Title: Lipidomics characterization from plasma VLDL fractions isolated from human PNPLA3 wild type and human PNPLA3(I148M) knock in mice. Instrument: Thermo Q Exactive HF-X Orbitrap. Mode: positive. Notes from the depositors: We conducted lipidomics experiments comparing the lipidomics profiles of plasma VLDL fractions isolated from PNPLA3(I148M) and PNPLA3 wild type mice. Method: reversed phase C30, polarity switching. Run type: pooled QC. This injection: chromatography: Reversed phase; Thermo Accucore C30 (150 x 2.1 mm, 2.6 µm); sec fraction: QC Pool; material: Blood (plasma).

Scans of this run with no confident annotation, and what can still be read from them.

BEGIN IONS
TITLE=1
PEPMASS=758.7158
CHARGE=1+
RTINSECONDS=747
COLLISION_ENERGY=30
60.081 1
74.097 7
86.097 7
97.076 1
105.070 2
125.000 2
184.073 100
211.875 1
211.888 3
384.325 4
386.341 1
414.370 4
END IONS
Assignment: Low-mass fragments fit 86.097 C5H12N+, 74.097 C4H12N+. The spectrum may be mixed.

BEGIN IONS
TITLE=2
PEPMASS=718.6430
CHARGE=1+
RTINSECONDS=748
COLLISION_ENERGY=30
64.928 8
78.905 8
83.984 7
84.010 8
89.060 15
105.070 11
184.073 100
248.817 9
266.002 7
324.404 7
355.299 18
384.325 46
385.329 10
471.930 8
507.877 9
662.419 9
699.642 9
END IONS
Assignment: Low-mass fragments fit 105.070 C8H9+, 89.060 C4H9O2+.

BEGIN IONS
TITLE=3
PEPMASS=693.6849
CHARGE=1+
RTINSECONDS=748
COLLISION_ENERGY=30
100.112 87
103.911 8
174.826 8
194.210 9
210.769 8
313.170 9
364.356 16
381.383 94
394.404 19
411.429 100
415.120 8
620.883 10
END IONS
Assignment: Tentative composition C44H89N2O3+.

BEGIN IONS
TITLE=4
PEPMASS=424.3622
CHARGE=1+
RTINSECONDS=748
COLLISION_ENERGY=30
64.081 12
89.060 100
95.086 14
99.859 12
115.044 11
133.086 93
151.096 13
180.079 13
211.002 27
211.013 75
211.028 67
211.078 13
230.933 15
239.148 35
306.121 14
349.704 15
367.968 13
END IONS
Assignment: Tentative composition C22H50NO6+. This scan alone may not settle the call.

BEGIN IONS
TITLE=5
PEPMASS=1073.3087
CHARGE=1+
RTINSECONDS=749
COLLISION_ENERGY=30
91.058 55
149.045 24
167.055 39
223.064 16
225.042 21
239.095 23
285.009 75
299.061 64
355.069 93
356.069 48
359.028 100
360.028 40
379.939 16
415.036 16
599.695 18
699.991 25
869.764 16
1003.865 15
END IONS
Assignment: Reads as siloxane background ion. Confidence 0.95.

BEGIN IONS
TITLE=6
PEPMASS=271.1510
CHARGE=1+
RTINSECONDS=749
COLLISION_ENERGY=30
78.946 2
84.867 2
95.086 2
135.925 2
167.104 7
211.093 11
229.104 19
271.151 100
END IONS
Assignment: Neutral losses: C3H6 to 229.104. Low-mass fragments fit 95.086 C7H11+.

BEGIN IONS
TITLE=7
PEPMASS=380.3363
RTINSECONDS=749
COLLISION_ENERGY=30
72.100 29
79.921 33
89.060 80
91.958 31
105.955 31
124.160 40
133.086 100
161.832 38
195.122 89 C8H19O5+ (C12H27N lost)
END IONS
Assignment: Likely 3,6,9,12-Tetraoxatetracosan-1-ol, CCCCCCCCCCCCOCCOCCOCCOCCO or a close isomer (C20H42O5, [M+NH4]+). Confidence 0.71.
Chance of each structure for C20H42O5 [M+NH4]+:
  3,6,9,12-Tetraoxatetracosan-1-ol, CCCCCCCCCCCCOCCOCCOCCOCCO 0.71
  not listed 0.29

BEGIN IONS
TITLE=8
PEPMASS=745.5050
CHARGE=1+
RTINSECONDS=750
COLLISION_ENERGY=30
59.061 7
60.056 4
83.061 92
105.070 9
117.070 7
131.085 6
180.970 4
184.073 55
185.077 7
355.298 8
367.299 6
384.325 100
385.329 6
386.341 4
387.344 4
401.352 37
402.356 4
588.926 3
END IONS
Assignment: Low-mass fragments fit 131.085 C10H11+, 117.070 C9H9+, 105.070 C8H9+, 83.061 C4H7N2+. The spectrum may be mixed.

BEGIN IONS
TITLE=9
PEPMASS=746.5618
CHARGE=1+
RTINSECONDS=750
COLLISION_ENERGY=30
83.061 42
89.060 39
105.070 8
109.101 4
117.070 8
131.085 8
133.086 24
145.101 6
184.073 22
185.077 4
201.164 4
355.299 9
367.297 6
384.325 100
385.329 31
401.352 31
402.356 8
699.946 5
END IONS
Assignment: Low-mass fragments fit 145.101 C11H13+, 133.086 C6H13O3+, 131.085 C10H11+, 117.070 C9H9+, 105.070 C8H9+, 89.060 C4H9O2+, 83.061 C4H7N2+. Possible markers: 133.086 (polyethylene glycol unit), 89.060 (polyethylene glycol unit). The spectrum may be mixed.

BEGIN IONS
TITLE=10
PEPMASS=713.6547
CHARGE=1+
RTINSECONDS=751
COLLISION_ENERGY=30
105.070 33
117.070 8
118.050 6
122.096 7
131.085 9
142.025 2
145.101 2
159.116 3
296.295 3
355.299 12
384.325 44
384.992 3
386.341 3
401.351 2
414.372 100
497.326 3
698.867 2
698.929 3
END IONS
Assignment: Candidate ion formulas, none certain: C44H90O4P+ (score 0.10, explains 56%). Low-mass fragments fit 131.085 C10H11+, 122.096 C8H12N+, 118.050 C4H8NO3+, 117.070 C9H9+, 105.070 C8H9+.

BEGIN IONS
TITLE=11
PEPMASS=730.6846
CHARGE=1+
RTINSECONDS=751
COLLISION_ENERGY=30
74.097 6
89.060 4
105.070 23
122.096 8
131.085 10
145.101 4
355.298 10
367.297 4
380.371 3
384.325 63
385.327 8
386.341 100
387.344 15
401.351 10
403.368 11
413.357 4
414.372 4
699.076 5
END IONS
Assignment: Low-mass fragments fit 131.085 C10H11+, 122.096 C8H12N+, 105.070 C8H9+, 74.097 C4H12N+.

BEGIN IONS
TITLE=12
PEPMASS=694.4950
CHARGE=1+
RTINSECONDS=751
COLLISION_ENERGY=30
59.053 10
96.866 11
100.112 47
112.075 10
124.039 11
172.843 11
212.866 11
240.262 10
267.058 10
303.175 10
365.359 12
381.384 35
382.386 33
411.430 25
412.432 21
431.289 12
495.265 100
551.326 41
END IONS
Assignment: Low-mass fragments fit 124.039 C6H6NO2+, 100.112 C6H14N+.

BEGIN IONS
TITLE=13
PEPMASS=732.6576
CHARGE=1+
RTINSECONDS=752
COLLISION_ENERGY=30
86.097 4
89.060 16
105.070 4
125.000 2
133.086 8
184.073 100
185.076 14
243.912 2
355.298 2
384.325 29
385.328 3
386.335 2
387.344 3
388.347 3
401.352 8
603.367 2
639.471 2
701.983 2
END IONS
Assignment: Low-mass fragments fit 133.086 C6H13O3+, 89.060 C4H9O2+. Possible markers: 89.060 (polyethylene glycol unit). The spectrum may be mixed.

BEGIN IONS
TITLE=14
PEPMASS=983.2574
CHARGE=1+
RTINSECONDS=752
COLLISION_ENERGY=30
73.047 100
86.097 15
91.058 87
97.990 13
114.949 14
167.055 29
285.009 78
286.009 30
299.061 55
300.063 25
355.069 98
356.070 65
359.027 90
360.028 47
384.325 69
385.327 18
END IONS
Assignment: Reads as siloxane background ion. Confidence 0.95.

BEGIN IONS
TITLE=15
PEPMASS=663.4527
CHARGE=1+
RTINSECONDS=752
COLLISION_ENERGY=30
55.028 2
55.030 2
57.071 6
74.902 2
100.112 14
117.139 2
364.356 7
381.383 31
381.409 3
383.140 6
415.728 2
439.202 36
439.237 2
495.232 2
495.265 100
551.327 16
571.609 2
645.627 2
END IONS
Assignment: Composition C42H64O4P+; not identified further.

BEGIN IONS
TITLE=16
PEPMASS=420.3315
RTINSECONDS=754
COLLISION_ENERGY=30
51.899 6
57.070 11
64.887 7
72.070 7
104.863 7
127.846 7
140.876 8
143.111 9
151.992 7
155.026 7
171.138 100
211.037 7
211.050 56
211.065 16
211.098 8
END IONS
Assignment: Low-mass fragments fit 171.138 C10H19O2+, 57.070 C4H9+.

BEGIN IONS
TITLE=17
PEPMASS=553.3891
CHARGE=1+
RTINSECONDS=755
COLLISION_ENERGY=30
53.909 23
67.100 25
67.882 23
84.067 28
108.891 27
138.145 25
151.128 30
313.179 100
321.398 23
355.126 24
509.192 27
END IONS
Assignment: Tentative composition C30H58NaO5S+. This ion alone may not settle the call. Much of the strong signal is not assigned to this ion.

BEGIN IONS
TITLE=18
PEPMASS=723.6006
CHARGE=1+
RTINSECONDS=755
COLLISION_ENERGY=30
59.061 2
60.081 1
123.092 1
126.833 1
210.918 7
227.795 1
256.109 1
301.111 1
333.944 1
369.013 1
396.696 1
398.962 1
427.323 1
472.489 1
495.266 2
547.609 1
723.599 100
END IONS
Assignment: Low-mass fragments fit 123.092 C7H11N2+, 60.081 C3H10N+, 59.061 C2H7N2+.

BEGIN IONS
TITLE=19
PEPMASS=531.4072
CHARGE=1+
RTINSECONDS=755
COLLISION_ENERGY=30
57.070 12 C4H9+
63.907 8
68.071 9
69.045 12
69.070 12 C5H9+
71.086 20 C5H11+
73.029 23 C3H5O2+
85.102 19 C6H13+
97.101 11 C7H13+
97.978 9
101.006 9 C4H5OS+
105.001 100 C3H5O2S+
137.129 9
162.007 12
165.068 9
332.369 9
437.059 10
514.271 9
END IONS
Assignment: C30H59O5S+; most likely C30H58O5S as [M+H]+. No structure assigned. Confidence 0.74.
Chance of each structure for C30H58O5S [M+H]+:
  Didodecyl 3,3'-sulphinylbispropionate, CCCCCCCCCCCCOC(=O)CC[S+]([O-])CCC(=O)OCCCCCCCCCCCC 0.46
  dibutyl 2-(1-hexadecoxyethylsulfanyl)butanedioate, CCCCCCCCCCCCCCCCOC(C)SC(CC(=O)OCCCC)C(=O)OCCCC 0.03
  not listed 0.51

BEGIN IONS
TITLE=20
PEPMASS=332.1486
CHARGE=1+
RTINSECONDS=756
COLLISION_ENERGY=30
63.085 5
91.055 7 C7H7+
149.059 100 C9H9O2+ (C9H13NO3 lost)
176.130 5
204.923 6
211.970 18
211.983 25
240.268 6
259.904 5
263.716 5
322.817 5
END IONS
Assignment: Tentative composition C18H22NO5+. Confidence 0.80.

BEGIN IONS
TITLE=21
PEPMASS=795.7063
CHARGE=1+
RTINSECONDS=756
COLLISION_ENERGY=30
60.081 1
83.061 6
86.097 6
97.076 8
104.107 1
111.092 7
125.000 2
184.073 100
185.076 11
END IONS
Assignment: Low-mass fragments fit 111.092 C6H11N2+, 97.076 C5H9N2+, 86.097 C5H12N+, 83.061 C4H7N2+. The spectrum may be mixed.

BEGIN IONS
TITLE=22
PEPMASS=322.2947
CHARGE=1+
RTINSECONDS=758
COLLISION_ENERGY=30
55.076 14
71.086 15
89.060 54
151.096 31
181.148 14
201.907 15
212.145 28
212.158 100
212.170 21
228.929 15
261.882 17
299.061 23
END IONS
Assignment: C17H40NO4+; most likely C17H36O4 as [M+NH4]+. No structure assigned. Much of the strong signal is not assigned to this ion.

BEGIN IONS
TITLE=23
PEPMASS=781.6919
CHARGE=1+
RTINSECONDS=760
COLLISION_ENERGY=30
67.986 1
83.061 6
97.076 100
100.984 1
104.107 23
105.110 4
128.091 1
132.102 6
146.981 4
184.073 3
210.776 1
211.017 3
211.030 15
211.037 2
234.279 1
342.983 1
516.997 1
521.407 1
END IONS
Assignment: Low-mass fragments fit 132.102 C6H14NO2+, 104.107 C5H14NO+, 97.076 C5H9N2+, 83.061 C4H7N2+. Possible markers: 104.107 (choline).

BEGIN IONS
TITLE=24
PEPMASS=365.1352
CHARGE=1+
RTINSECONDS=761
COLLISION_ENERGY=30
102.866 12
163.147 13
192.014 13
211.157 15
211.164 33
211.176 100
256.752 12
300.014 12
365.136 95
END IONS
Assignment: Tentative composition C20H22NaO5+. This ion alone may not settle the call. Much of the strong signal is not assigned to this ion.

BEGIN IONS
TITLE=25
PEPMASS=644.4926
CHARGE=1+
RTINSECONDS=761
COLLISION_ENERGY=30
89.060 100 C4H9O2+
133.086 64 C6H13O3+
163.797 8
177.112 8 C8H17O4+
221.910 9
252.730 8
296.232 8
421.397 7
436.812 8
604.373 10
END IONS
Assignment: [M+NH4]+ of C32H66O11; a weak lead is CCCCCCCCCCCCOCCOCCOCCOCCOCCOCCOCCOCCOCCOCCO or something close to it. Likely class: Organooxygen compounds. Confidence 0.51.
Chance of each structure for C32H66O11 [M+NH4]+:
  CCCCCCCCCCCCOCCOCCOCCOCCOCCOCCOCCOCCOCCOCCO 0.36
  not listed 0.64
